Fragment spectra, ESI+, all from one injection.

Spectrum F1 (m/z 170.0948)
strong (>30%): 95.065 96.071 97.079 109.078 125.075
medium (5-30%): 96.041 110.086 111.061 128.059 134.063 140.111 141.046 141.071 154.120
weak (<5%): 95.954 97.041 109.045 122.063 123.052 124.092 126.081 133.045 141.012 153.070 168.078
Precursor loses CH3NO to 125.075. Eluted at 0.3 min.

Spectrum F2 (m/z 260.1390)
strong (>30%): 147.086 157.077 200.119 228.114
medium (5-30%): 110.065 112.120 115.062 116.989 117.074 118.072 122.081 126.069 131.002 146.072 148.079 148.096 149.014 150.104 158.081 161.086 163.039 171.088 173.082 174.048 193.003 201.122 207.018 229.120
Tentative composition C14H18N3O2+. Estimated probability 0.55. Eluted at 2.9 min.
Assigned peaks: 228.114 C13H14N3O+ (loss of CH4O); 200.119 C12H14N3+ (loss of C2H4O2); 157.077 C10H9N2+; 150.104 C8H12N3+; 146.072 C8H8N3+

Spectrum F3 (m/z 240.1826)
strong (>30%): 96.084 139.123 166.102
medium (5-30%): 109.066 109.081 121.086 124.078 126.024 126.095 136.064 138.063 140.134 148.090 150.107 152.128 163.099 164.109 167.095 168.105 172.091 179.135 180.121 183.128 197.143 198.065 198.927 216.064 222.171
Fragments with one fitting formula: 139.123 C8H15N2+, 121.086 C5H13O3+. Eluted at 3.4 min.

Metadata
Source given for the study: animalia
MS platform: maXis
Preparation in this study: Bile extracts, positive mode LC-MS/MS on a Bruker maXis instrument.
Method: positive mode LC-MS/MS, maXis
Material: bile
Data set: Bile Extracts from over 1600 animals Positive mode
Keywords: Bile Acids, Animals, Bile Salts
